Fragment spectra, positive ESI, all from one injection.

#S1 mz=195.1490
57.0701 (8) [C4H9+] 83.0856 (2) [C6H11+] 93.0700 (4) [C7H9+] 95.0857 (5) [C7H11+] 107.0857 (4) [C8H11+ (loss of C3H8N2O)] 109.1013 (11) [C8H13+ (loss of C3H6N2O)] 111.0805 (6) [C7H11O+ (loss of C4H8N2)] 117.0701 (2) [C9H9+ (loss of C2H10N2O)] 121.0649 (5) [C8H9O+ (loss of C3H10N2)] 121.1013 (4) [C9H13+ (loss of C2H6N2O)] 123.1170 (2) [C9H15+ (loss of C2H4N2O)] 125.0962 (4) [C8H13O+ (loss of C3H6N2)] 135.0805 (6) [C9H11O+ (loss of C2H8N2)] 135.1169 (7) [C10H15+ (loss of CH4N2O)] 137.0963 (5) [C9H13O+ (loss of C2H6N2)] 138.0663 (7) 139.0755 (5) 149.0963 (2) [C10H13O+ (loss of CH6N2)] 149.1326 (10) 151.1483 (2) 153.0912 (3) 153.1387 (8) [C9H17N2+ (loss of C2H2O)] 163.0392 (3) 167.1432 (8) 177.0912 (2) 177.1274 (4) 181.0712 (5) 195.1491 (100) [C11H19N2O+ precursor]
Annotation: Best ion formula, uncertain: C11H19N2O+. It comes off at 16.9 min.

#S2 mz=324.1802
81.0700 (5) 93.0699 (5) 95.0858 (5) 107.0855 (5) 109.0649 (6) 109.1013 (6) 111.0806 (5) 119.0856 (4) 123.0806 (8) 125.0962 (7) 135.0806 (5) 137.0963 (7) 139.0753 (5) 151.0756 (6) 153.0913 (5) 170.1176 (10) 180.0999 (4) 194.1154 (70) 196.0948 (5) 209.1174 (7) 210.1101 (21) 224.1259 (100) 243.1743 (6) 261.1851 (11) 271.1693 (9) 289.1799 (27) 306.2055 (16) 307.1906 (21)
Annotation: Best ion formula, uncertain: C17H26NO5+. A better scan would help confirm this. It comes off at 16.2 min.

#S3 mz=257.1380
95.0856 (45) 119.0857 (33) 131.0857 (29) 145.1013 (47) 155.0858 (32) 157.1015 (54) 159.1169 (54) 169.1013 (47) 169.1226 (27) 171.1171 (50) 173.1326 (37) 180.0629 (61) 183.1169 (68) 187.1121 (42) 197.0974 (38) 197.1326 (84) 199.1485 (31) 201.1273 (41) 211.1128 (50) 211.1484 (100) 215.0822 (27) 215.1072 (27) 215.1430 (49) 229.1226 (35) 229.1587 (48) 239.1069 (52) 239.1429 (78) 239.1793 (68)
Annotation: Mass differences fit C6H10O5 to 95.0856. Small ions: 171.1171 C13H15+, 169.1226 C10H17O2+, 157.1015 C12H13+, 155.0858 C12H11+, 145.1013 C11H13+, 119.0857 C9H11+, 95.0856 C7H11+. No confident formula. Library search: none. It comes off at 16.8 min.

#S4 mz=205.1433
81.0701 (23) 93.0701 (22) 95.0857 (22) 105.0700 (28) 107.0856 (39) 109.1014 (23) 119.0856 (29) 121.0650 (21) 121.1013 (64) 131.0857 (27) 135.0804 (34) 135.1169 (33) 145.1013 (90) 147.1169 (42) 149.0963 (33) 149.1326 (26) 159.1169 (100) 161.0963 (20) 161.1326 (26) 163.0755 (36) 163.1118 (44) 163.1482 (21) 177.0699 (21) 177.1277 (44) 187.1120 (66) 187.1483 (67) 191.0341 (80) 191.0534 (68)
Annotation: Best ion formula, uncertain: C10H21O4+. This spectrum alone may not be enough to confirm it. It comes off at 16.6 min.

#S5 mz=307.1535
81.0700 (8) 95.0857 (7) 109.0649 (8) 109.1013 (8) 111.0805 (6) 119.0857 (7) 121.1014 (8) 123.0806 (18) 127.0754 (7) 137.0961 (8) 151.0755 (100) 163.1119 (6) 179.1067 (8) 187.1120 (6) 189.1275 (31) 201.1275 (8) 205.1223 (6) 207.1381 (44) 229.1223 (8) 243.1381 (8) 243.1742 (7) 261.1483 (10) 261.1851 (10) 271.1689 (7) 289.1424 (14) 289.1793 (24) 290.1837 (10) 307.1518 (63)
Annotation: Mass differences fit H2O to 289.1424, CH2O2 to 261.1483. Tentative formulas, best first: C17H23O5+ (85% of fragment height). If right, neutral C17H22O5, [M+H]+. Assuming C17H23O5+: assigned ions: 289.1424 C17H21O4+, 261.1483 C16H21O3+, 243.1381 C16H19O2+, 229.1223 C15H17O2+, 207.1381 C13H19O2+, 205.1223 C13H17O2+, 201.1275 C14H17O+, 189.1275 C13H17O+, 187.1120 C13H15O+, 179.1067 C11H15O2+, 163.1119 C11H15O+, 151.0755 C9H11O2+, 137.0961 C9H13O+, 127.0754 C7H11O2+, 123.0806 C8H11O+, 121.1014 C9H13+, 119.0857 C9H11+, 111.0805 C7H11O+, 109.1013 C8H13+, 109.0649 C7H9O+, 95.0857 C7H11+, 81.0700 C6H9+. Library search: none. It comes off at 16.2 min.

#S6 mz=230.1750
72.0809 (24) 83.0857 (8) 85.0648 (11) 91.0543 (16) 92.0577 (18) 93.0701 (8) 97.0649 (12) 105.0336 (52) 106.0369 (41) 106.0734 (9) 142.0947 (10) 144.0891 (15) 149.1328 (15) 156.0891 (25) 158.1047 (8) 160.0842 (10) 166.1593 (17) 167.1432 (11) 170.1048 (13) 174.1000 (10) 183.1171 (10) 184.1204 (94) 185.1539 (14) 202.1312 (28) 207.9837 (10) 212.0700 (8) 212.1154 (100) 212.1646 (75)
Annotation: Ion formula C12H24NO3+; adduct and structure open. A better scan would help confirm this. It comes off at 16.2 min.

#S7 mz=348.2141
107.0859 (1) 135.1168 (1) 180.1001 (1) 194.1156 (1) 208.0947 (1) 220.1310 (37) [C11H19NNaO2+] 222.1103 (40) [C10H17NNaO3+] 234.1466 (2) [C12H21NNaO2+] 250.1418 (1) 302.2101 (1) 330.1776 (1) 330.2050 (3) [C18H29NNaO3+ (loss of H2O)] 348.2147 (100) [C18H31NNaO4+ precursor]
Annotation: Best ion formula, uncertain: C18H31NNaO4+. Another ion of the same compound would help confirm this. It comes off at 16.7 min.

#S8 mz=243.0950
105.0335 (2) 169.1013 (2) 180.0632 (100) [C7H9F3NO+ (loss of CH5NO2)] 183.1169 (2) 187.1123 (1) 197.0897 (29) [C7H12F3N2O+ (loss of CH2O2)] 197.1323 (2) 215.1069 (3) 225.1277 (1) 243.0957 (10) [C8H14F3N2O3+ precursor]
Annotation: Tentatively N(6)-trifluoroacetyl-lysine, NC(CCCCNC(=O)C(F)(F)F)C(=O)O (C8H13F3N2O3, [M+H]+). Class: Carboxylic acids and derivatives. It comes off at 16.3 min.
Possible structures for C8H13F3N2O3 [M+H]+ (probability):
- N(6)-trifluoroacetyl-lysine, NC(CCCCNC(=O)C(F)(F)F)C(=O)O: 64%
- other: 36%

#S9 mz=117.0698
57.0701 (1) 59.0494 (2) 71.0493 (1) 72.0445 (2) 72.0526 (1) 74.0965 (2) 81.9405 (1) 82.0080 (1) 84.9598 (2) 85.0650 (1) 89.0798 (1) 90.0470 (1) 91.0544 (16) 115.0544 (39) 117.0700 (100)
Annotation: Ion formula C9H9+; adduct and structure open. It comes off at 16.6 min.

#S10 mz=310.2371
81.0700 (21) [C6H9+] 85.0649 (20) [C5H9O+] 93.0700 (15) [C7H9+] 95.0857 (20) [C7H11+] 99.0806 (21) [C6H11O+] 107.0857 (25) [C8H11+] 109.1014 (17) [C8H13+] 119.0858 (15) [C9H11+] 121.1013 (23) [C9H13+] 123.0807 (15) [C8H11O+] 125.0964 (25) [C8H13O+] 133.1014 (16) [C10H13+] 136.0759 (14) [C8H10NO+] 137.0963 (14) [C9H13O+] 145.1014 (12) [C11H13+] 147.1170 (16) [C11H15+] 151.1121 (15) [C10H15O+] 154.0864 (20) [C8H12NO2+] 163.1120 (18) [C11H15O+] 170.1178 (17) [C9H16NO2+] 173.1329 (14) 177.1275 (18) [C12H17O+] 247.2060 (15) [C17H27O+ (loss of CH5NO2)] 257.1903 (19) [C18H25O+ (loss of 2 H2O + NH3)] 275.2008 (73) [C18H27O2+ (loss of H2O + NH3)] 292.2274 (44) [C18H30NO2+ (loss of H2O)] 293.2114 (100) [C18H29O3+ (loss of NH3)] 310.2401 (28) [C18H32NO3+ precursor]
Annotation: Ion formula C18H32NO3+; adduct and structure open. A better scan would help confirm this. It comes off at 16.3 min.

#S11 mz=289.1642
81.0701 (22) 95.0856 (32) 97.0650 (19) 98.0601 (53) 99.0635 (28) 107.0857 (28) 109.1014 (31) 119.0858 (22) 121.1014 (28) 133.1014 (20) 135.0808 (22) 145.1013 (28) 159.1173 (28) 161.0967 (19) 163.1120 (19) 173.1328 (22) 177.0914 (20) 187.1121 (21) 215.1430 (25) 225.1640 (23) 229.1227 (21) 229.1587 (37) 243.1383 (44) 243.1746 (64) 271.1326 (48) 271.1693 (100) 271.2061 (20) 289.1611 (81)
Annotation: Best ion formula, uncertain: C14H25O6+. Another ion of the same compound would help confirm this. It comes off at 16.8 min.

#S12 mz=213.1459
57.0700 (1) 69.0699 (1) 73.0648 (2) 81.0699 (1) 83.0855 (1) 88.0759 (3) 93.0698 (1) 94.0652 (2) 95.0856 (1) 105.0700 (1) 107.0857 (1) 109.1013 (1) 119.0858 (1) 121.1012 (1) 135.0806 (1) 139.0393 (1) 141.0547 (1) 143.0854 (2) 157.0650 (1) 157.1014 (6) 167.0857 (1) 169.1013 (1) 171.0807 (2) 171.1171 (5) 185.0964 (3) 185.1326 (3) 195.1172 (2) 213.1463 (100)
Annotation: Best ion formula, uncertain: C10H22NaO3+. Another ion of the same compound would help confirm this. It comes off at 16.5 min.

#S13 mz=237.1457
69.0700 (17) [C5H9+] 83.0856 (9) [C6H11+] 95.0857 (25) [C7H11+] 99.0806 (10) [C6H11O+] 107.0857 (33) [C8H11+] 109.1013 (41) [C8H13+] 111.0806 (26) [C7H11O+] 113.0962 (13) [C7H13O+] 119.0857 (12) [C9H11+] 121.1013 (52) [C9H13+] 123.0806 (11) [C8H11O+] 125.0963 (18) [C8H13O+] 127.1119 (11) [C8H15O+] 133.1013 (15) [C10H13+] 135.1169 (24) [C10H15+] 137.0962 (59) [C9H13O+] 151.1119 (55) [C10H15O+ (loss of C2H7NaO2)] 159.1170 (14) [C12H15+ (loss of H7NaO3)] 161.1326 (49) [C12H17+ (loss of H5NaO3)] 163.1118 (11) [C11H15O+ (loss of CH7NaO2)] 163.1482 (10) [C12H19+ (loss of H3NaO3)] 175.1483 (36) 177.1276 (43) [C12H17O+ (loss of H5NaO2)] 177.1640 (77) 179.1432 (82) [C12H19O+ (loss of H3NaO2)] 201.1639 (28) 219.1745 (69) 237.1467 (100) [C12H22NaO3+ precursor]
Annotation: Best ion formula, uncertain: C12H22NaO3+. Another ion of the same compound would help confirm this. It comes off at 16.7 min.

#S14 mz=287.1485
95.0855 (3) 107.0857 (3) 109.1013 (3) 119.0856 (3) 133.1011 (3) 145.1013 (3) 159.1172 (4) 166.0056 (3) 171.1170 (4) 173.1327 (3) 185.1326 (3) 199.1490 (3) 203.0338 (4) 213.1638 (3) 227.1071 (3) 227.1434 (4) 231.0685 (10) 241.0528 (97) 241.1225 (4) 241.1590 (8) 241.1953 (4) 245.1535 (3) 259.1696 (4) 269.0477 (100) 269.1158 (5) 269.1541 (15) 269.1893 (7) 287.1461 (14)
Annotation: Best ion formula, uncertain: C14H23O6+. This spectrum alone may not be enough to confirm it. Some main peaks are unassigned, so the spectrum may be mixed. It comes off at 16.6 min.

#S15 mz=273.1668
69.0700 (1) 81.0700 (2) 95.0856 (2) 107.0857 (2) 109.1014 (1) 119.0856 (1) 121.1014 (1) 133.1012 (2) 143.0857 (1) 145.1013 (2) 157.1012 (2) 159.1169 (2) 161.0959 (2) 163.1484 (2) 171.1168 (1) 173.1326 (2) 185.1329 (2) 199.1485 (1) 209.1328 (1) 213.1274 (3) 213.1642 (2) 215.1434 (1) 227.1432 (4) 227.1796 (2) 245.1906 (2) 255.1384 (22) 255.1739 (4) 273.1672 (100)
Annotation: Small ions: 173.1326 C13H17+, 171.1168 C13H15+, 163.1484 C12H19+, 159.1169 C12H15+, 157.1012 C12H13+, 145.1013 C11H13+, 143.0857 C11H11+, 133.1012 C10H13+, 121.1014 C9H13+, 119.0856 C9H11+, 109.1014 C8H13+, 107.0857 C8H11+, 95.0856 C7H11+, 81.0700 C6H9+, 69.0700 C5H9+. No confident formula. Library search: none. It comes off at 16.9 min.

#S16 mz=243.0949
169.1014 (1) 180.0632 (100) [C7H9F3NO+ (loss of CH5NO2)] 183.1169 (1) 197.0897 (28) [C7H12F3N2O+ (loss of CH2O2)] 197.1323 (2) 225.1275 (1) 243.0957 (10) [C8H14F3N2O3+ precursor]
Annotation: Tentatively N(6)-trifluoroacetyl-lysine, NC(CCCCNC(=O)C(F)(F)F)C(=O)O (C8H13F3N2O3, [M+H]+). Class: Carboxylic acids and derivatives. It comes off at 16.8 min.
Possible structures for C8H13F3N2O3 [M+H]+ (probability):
- N(6)-trifluoroacetyl-lysine, NC(CCCCNC(=O)C(F)(F)F)C(=O)O: 64%
- other: 36%

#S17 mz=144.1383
57.0701 (10) [C4H9+ (loss of C4H9NO)] 67.0543 (1) 69.0700 (1) 71.0492 (1) 71.0856 (1) 74.0601 (8) [C3H8NO+ (loss of C5H10)] 83.0856 (1) 86.0602 (1) 88.0758 (26) [C4H10NO+ (loss of C4H8)] 100.0758 (1) [C5H10NO+ (loss of C3H8)] 102.0915 (9) [C5H12NO+ (loss of C3H6)] 109.1013 (1) 116.1072 (1) 144.1384 (100) [C8H18NO+ precursor]
Annotation: Likely formula C8H17NO ([M+H]+, ion C8H18NO+). A better scan would help confirm this. It comes off at 16.4 min.
Possible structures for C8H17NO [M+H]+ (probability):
- Octanamide, CCCCCCCC(N)=O: 44%
- other: 56%

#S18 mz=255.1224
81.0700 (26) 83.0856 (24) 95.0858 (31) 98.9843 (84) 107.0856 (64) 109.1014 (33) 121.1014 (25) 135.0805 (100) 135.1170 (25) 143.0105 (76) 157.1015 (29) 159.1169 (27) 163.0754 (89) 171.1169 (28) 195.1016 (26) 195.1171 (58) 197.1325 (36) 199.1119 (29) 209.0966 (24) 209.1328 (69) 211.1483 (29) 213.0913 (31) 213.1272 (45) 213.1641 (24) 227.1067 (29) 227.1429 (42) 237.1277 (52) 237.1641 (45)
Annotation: Best ion formula, uncertain: C13H19O5+. A better scan would help confirm this. It comes off at 16.6 min.

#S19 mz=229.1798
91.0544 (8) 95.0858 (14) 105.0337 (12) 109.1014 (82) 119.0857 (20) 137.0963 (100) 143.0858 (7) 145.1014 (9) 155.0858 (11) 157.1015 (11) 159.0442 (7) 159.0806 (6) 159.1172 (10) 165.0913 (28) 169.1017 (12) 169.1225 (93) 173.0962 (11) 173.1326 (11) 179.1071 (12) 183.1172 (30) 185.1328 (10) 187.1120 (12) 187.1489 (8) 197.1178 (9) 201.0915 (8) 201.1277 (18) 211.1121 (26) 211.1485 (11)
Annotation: Best ion formula, uncertain: C13H25O3+. It comes off at 16.7 min.

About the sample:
Acquired on: Q Exactive HF
Sample: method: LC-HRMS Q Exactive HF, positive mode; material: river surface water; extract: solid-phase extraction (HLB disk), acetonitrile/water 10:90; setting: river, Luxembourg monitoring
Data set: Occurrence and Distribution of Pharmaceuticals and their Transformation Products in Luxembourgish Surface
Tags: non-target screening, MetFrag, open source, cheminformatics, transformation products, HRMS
